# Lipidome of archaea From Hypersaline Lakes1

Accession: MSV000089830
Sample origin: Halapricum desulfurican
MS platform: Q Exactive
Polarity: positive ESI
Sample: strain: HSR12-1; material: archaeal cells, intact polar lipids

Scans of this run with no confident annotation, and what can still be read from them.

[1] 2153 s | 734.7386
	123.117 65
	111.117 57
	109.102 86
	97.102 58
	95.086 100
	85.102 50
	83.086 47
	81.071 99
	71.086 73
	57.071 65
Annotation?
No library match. Ranked ion formulas (unconfirmed): C48H96NO3+ 0.66. Assuming C48H96NO3+: peaks explained: 123.117 C9H15+, 111.117 C8H15+, 109.102 C8H13+, 97.102 C7H13+, 95.086 C7H11+, 85.102 C6H13+, 83.086 C6H11+, 81.071 C6H9+, 71.086 C5H11+, 57.071 C4H9+.

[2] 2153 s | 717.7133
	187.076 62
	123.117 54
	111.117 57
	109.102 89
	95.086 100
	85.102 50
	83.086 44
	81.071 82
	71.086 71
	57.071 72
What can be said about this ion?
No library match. Ranked ion formulas (unconfirmed): C48H93O3+ 0.78. If right, neutral C48H92O3, [M+H]+. Assuming C48H93O3+: fragments: 123.117 C9H15+, 111.117 C8H15+, 109.102 C8H13+, 95.086 C7H11+, 85.102 C6H13+, 83.086 C6H11+, 81.071 C6H9+, 71.086 C5H11+, 57.071 C4H9+.

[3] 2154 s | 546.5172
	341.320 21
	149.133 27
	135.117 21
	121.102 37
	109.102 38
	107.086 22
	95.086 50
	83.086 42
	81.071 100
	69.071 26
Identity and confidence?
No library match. Formula: undetermined. Small ions: 149.133 C11H17+, 121.102 C9H13+, 109.102 C8H13+, 107.086 C8H11+, 95.086 C7H11+, 83.086 C6H11+, 81.071 C6H9+.

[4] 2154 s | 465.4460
	465.446 100 C34H57+ (precursor)
	243.211 9 C18H27+
	229.195 13
	203.180 11 C15H23+
	163.148 10 C12H19+
	149.133 9 C11H17+
	109.102 21 C8H13+
	95.086 15 C7H11+
	83.086 15 C6H11+
	81.071 14 C6H9+
What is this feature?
Ion formula probably C34H57+. (p = 0.78)

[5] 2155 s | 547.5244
	547.525 100 C40H67+ (precursor)
	149.133 26 C11H17+
	137.133 17 C10H17+
	123.117 23 C9H15+
	121.101 22 C9H13+
	109.102 29 C8H13+
	95.086 39 C7H11+
	83.086 30 C6H11+
	81.071 59 C6H9+
	69.071 25 C5H9+
Best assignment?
Ion formula probably C40H67+. This ion alone may not settle the call. (p = 0.75)

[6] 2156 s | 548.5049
	419.352 49
	167.071 47 C9H11O3+
	149.060 100 C9H9O2+
	123.117 23 C9H15+
	109.102 33 C8H13+
	107.050 88 C7H7O+
	95.086 43 C7H11+
	83.086 30 C6H11+
	81.071 63 C6H9+
	69.071 27 C5H9+
Best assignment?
Tentatively Irganox 1076, CCCCCCCCCCCCCCCCCCOC(=O)CCc1cc(C(C)(C)C)c(O)c(C(C)(C)C)c1 or a related isomer (C35H62O3, [M+NH4]+). This spectrum alone may not be enough to confirm it. (p = 0.52).
Ranked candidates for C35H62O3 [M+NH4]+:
  Irganox 1076, CCCCCCCCCCCCCCCCCCOC(=O)CCc1cc(C(C)(C)C)c(O)c(C(C)(C)C)c1 52%
  other 48%

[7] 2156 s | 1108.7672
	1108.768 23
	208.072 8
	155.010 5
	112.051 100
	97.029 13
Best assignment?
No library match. Formula: undetermined. Small ions: 112.051 C4H6N3O+, 97.029 C5H5O2+.

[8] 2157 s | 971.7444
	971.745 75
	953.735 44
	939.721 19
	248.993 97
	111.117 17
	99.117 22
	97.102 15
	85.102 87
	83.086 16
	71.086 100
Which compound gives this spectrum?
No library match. Formula: undetermined. Mass differences fit CH4O to 939.721. Small ions: 111.117 C8H15+, 99.117 C7H15+, 97.102 C7H13+, 85.102 C6H13+, 83.086 C6H11+, 71.086 C5H11+.

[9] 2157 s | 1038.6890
	1038.695 26 C52H102N3O13P2+ (precursor)
	710.403 5
	435.327 5
	208.072 8 C9H10N3O3+
	184.820 5
	184.795 5
	184.777 6
	155.010 5 C5H3N2O4+
	112.051 100 C4H6N3O+
	97.029 15 C5H5O2+
Which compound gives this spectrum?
Tentatively CDP-2,3-bis-O-(phytanyl)-glycerol, CC(C)CCCC(C)CCCC(C)CCCC(C)CCOCC(COP(=O)(O)OP(=O)(O)OCC1OC(n2ccc(N)nc2=O)C(O)C1O)OCCC(C)CCCC(C)CCCC(C)CCCC(C)C or a related isomer (C52H101N3O13P2, [M+H]+). (p = 0.51).
Ranked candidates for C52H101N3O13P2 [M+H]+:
  CDP-2,3-bis-O-(phytanyl)-glycerol, CC(C)CCCC(C)CCCC(C)CCCC(C)CCOCC(COP(=O)(O)OP(=O)(O)OCC1OC(n2ccc(N)nc2=O)C(O)C1O)OCCC(C)CCCC(C)CCCC(C)CCCC(C)C 30%
  other 70%

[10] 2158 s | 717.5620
	345.352 68
	123.117 69 C9H15+
	111.117 75 C8H15+
	109.102 92 C8H13+
	97.102 60 C7H13+
	95.086 100 C7H11+
	85.102 76 C6H13+
	81.071 79 C6H9+
	71.086 97 C5H11+
	57.071 94 C4H9+
What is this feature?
Ion formula probably C51H73O2+. This ion alone may not settle the call. (p = 0.81)

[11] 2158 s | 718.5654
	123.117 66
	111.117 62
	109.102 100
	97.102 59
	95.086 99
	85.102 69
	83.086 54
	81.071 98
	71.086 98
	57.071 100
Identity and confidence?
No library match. Formula: undetermined. Small ions: 123.117 C9H15+, 111.117 C8H15+, 109.102 C8H13+, 97.102 C7H13+, 95.086 C7H11+, 85.102 C6H13+, 83.086 C6H11+, 81.071 C6H9+.

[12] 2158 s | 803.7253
	803.725 45 C48H100O6P+ (precursor)
	523.410 14
	125.133 13 C9H17+
	113.133 15 C8H17+
	111.117 19 C8H15+
	99.117 26 C7H15+
	97.102 17 C7H13+
	85.102 86 C6H13+
	71.086 100 C5H11+
	57.071 92 C4H9+
What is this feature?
Ion formula probably C48H100O6P+. (p = 0.56)

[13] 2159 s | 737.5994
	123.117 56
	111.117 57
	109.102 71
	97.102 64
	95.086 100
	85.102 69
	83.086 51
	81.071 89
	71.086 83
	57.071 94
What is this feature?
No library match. Formula: undetermined. Small ions: 123.117 C9H15+, 111.117 C8H15+, 109.102 C8H13+, 97.102 C7H13+, 95.086 C7H11+, 85.102 C6H13+, 83.086 C6H11+, 81.071 C6H9+.

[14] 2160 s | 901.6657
	901.667 60 C47H99O11P2+ (precursor)
	883.662 32
	869.631 16
	248.993 91 C4H11O8P2+
	185.009 13 C7H5O6+
	111.117 22 C8H15+
	99.117 16 C7H15+
	97.102 16 C7H13+
	85.102 78 C6H13+
	71.086 100 C5H11+
Best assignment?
Tentatively PGP-Me, COP(=O)(O)OCC(O)COP(=O)(O)OCC(COCCC(C)CCCC(C)CCCC(C)CCCC(C)C)OCCC(C)CCCC(C)CCCC(C)CCCC(C)C or a related isomer (C47H98O11P2, [M+H]+). (p = 0.53).
Ranked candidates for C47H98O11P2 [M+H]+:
  PGP-Me, COP(=O)(O)OCC(O)COP(=O)(O)OCC(COCCC(C)CCCC(C)CCCC(C)CCCC(C)C)OCCC(C)CCCC(C)CCCC(C)CCCC(C)C 53%
  other 47%

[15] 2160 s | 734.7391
	123.117 57 C9H15+
	111.117 65 C8H15+
	109.102 81 C8H13+
	97.102 64 C7H13+
	95.086 100 C7H11+
	85.102 67 C6H13+
	83.086 53 C6H11+
	81.071 78 C6H9+
	71.086 88 C5H11+
	57.071 84 C4H9+
Best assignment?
Ion formula probably C48H96NO3+. (p = 0.53)

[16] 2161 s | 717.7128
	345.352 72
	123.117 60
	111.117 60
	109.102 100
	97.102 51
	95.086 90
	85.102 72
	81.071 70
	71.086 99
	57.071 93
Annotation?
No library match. Formula: undetermined. Small ions: 123.117 C9H15+, 111.117 C8H15+, 109.102 C8H13+, 97.102 C7H13+, 95.086 C7H11+, 85.102 C6H13+, 81.071 C6H9+, 71.086 C5H11+.

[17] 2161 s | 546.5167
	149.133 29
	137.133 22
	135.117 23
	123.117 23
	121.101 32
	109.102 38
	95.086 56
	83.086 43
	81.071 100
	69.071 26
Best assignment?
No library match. Formula: undetermined. Small ions: 137.133 C10H17+, 135.117 C10H15+, 123.117 C9H15+, 121.101 C9H13+, 109.102 C8H13+, 95.086 C7H11+, 83.086 C6H11+, 81.071 C6H9+, 69.071 C5H9+.

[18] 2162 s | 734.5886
	123.117 60 C9H15+
	111.117 75 C8H15+
	109.102 89 C8H13+
	97.102 68 C7H13+
	95.086 100 C7H11+
	85.102 68 C6H13+
	83.086 57 C6H11+
	81.071 79 C6H9+
	71.086 94 C5H11+
	57.071 94 C4H9+
What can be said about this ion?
Ion C51H76NO2+, likely [M+NH4]+ of C51H72O2; structure open. Class: Prenol lipids. (p = 0.88).
Ranked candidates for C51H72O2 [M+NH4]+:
  MK-8, CC(C)=CCCC(C)=CCCC(C)=CCCC(C)=CCCC(C)=CCCC(C)=CCCC(C)=CCCC(C)=CCC1=C(C)C(=O)c2ccccc2C1=O 28%
  CC(C)=CCCC(C)=CCCC(C)=CCCC(C)=CCCC(C)=CCCC(C)=CCCC(C)=CCCC(C)=CCC1=CC(=O)c2c(C)cccc2C1=O 7%
  CCC(C)=CCCC(C)=CCCC(C)=CCCC(C)=CCCC(C)=CCCC(C)=CCCC(C)=CCCC(C)=CCC1=CC(=O)c2ccccc2C1=O 5%
  other 60%

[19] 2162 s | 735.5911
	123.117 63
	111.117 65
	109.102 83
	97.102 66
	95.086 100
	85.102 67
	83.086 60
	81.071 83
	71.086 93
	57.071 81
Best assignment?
Ion C51H76NO2+, likely [M+NH4]+ of C51H72O2; structure open. Class: Prenol lipids. The selected precursor is its M+1 isotope peak. (p = 0.89)

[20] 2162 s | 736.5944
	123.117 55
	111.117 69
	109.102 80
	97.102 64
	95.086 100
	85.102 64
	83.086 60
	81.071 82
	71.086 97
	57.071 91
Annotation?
Ion C51H76NO2+, likely [M+NH4]+ of C51H72O2; structure open. The selected precursor is its M+2 isotope peak. (p = 0.70)

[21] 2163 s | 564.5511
	149.133 30 C11H17+
	135.117 24 C10H15+
	123.117 28 C9H15+
	121.101 30 C9H13+
	109.102 33 C8H13+
	107.086 23 C8H11+
	95.086 48 C7H11+
	83.086 41 C6H11+
	81.071 100 C6H9+
	69.071 24 C5H9+
Best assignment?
Ion formula probably C40H70N+. (p = 0.78)

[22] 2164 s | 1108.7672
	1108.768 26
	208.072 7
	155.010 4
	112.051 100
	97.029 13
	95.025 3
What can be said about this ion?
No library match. Formula: undetermined. Small ions: 112.051 C4H6N3O+, 97.029 C5H5O2+.

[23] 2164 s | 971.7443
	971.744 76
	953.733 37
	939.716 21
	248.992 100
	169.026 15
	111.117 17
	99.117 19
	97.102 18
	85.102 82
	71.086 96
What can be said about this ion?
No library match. Formula: undetermined. Small ions: 111.117 C8H15+, 99.117 C7H15+, 97.102 C7H13+, 85.102 C6H13+, 71.086 C5H11+.

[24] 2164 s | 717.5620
	345.352 70
	123.117 64 C9H15+
	111.117 68 C8H15+
	109.102 92 C8H13+
	97.102 65 C7H13+
	95.086 96 C7H11+
	85.102 77 C6H13+
	81.071 72 C6H9+
	71.086 100 C5H11+
	57.071 93 C4H9+
Identity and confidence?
Ion formula probably C51H73O2+. This ion alone may not settle the call. (p = 0.71)

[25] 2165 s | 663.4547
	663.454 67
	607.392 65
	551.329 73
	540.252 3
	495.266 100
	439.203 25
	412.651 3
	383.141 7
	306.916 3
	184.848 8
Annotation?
[M+H]+ of C42H63O4P, probably Tris(2,4-di-tert-butylphenyl)phosphate, CC(C)(C)c1ccc(OP(=O)(Oc2ccc(C(C)(C)C)cc2C(C)(C)C)Oc2ccc(C(C)(C)C)cc2C(C)(C)C)c(C(C)(C)C)c1.

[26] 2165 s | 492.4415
	475.415 5 C31H55O3+ loss of NH3
	419.352 28
	205.122 6 C13H17O2+
	167.070 38 C9H11O3+
	163.112 9 C11H15O+
	149.060 100 C9H9O2+
	121.066 4 C8H9O+
	107.050 87 C7H7O+
	71.086 6 C5H11+
	57.071 6 C4H9+
Annotation?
Tentatively octadecyl 3-(3-tert-butyl-4-hydroxyphenyl)propanoate, CCCCCCCCCCCCCCCCCCOC(=O)CCc1ccc(O)c(C(C)(C)C)c1 or a related isomer (C31H54O3, [M+NH4]+). Class: Fatty Acyls. (p = 0.52).
Ranked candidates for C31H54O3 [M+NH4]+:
  octadecyl 3-(3-tert-butyl-4-hydroxyphenyl)propanoate, CCCCCCCCCCCCCCCCCCOC(=O)CCc1ccc(O)c(C(C)(C)C)c1 41%
  tetradecyl 3-(3,5-ditert-butyl-4-hydroxyphenyl)propanoate, CCCCCCCCCCCCCCOC(=O)CCc1cc(C(C)(C)C)c(O)c(C(C)(C)C)c1 4%
  other 55%

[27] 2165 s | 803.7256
	803.728 33 C48H100O6P+ (precursor)
	523.416 13 C28H60O6P+
	173.021 12 C3H10O6P+
	111.117 14 C8H15+
	99.117 20 C7H15+
	97.102 16 C7H13+
	85.102 77 C6H13+
	83.086 13 C6H11+
	71.086 100 C5H11+
	57.071 83 C4H9+
Identity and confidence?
Ion formula probably C48H100O6P+. (p = 0.56)

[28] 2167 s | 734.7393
	123.117 57 C9H15+
	111.117 68 C8H15+
	109.102 80 C8H13+
	97.102 63 C7H13+
	95.086 100 C7H11+
	85.102 69 C6H13+
	83.086 56 C6H11+
	81.071 73 C6H9+
	71.086 92 C5H11+
	57.071 78 C4H9+
Best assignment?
Ion formula probably C48H96NO3+. (p = 0.53)

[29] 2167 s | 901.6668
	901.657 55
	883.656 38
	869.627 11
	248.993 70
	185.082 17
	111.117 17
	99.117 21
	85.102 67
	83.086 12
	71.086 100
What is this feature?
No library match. Formula: undetermined. Small ions: 111.117 C8H15+, 99.117 C7H15+, 85.102 C6H13+, 83.086 C6H11+.

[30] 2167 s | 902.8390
	723.760 43 C48H99O3+
	443.446 47
	248.992 16
	141.164 12 C10H21+
	127.148 16 C9H19+
	113.133 19 C8H17+
	99.117 26 C7H15+
	93.055 24 C3H9O3+
	85.102 87 C6H13+
	71.086 100 C5H11+
Best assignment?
Ion formula probably C54H112NO8+. (p = 0.59).
Ranked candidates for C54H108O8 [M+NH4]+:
  CC(C)CCCC(C)CCCC(C)CCCC(C)CCCC(C)CCOCC(COC1OC(CO)C(O)C(O)C1O)OCCC(C)CCCC(C)CCCC(C)CCCC(C)C (in silico) 7%
  CC(C)CCCC(C)CCCC(C)CCCC(C)CCCC(C)CCOC(COCCC(C)CCCC(C)CCCC(C)CCCC(C)C)COC1OC(CO)C(O)C(O)C1O (in silico) 5%
  other 88%

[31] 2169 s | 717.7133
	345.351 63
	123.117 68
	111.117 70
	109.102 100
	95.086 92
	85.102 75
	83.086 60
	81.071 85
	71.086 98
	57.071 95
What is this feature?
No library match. Formula: undetermined. Small ions: 123.117 C9H15+, 111.117 C8H15+, 109.102 C8H13+, 95.086 C7H11+, 85.102 C6H13+, 83.086 C6H11+, 81.071 C6H9+.

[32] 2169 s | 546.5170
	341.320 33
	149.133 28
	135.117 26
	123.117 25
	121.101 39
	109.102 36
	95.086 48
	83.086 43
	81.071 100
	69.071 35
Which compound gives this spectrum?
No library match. Formula: undetermined. Small ions: 149.133 C11H17+, 135.117 C10H15+, 123.117 C9H15+, 121.101 C9H13+, 109.102 C8H13+, 95.086 C7H11+, 83.086 C6H11+, 81.071 C6H9+.

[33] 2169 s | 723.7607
	450.326 7
	225.257 7
	141.164 10 C10H21+
	113.133 9 C8H17+
	111.117 8 C8H15+
	99.117 20 C7H15+
	93.055 14 C3H9O3+
	85.102 80 C6H13+
	71.086 100 C5H11+
	57.071 82 C4H9+
Which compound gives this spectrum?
Ion C48H99O3+, likely [M+H]+ of C48H98O3; structure open. (p = 0.85).
Ranked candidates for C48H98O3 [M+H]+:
  CC(C)CCCC(C)CCCC(C)CCCC(C)CCCC(C)CCOC(CO)COCCC(C)CCCC(C)CCCC(C)CCCC(C)C 8%
  CC(C)CCCC(C)CCCC(C)CCCC(C)CCCC(C)CCOCC(CO)OCCC(C)CCCC(C)CCCC(C)CCCC(C)C (in silico) 3%
  other 89%

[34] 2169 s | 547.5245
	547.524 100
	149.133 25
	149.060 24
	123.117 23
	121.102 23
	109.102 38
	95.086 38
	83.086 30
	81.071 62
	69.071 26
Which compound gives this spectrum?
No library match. Ranked ion formulas (unconfirmed): C40H67+ 0.65. Assuming C40H67+: assigned ions: 149.133 C11H17+, 123.117 C9H15+, 121.102 C9H13+, 109.102 C8H13+, 95.086 C7H11+, 83.086 C6H11+, 81.071 C6H9+, 69.071 C5H9+.
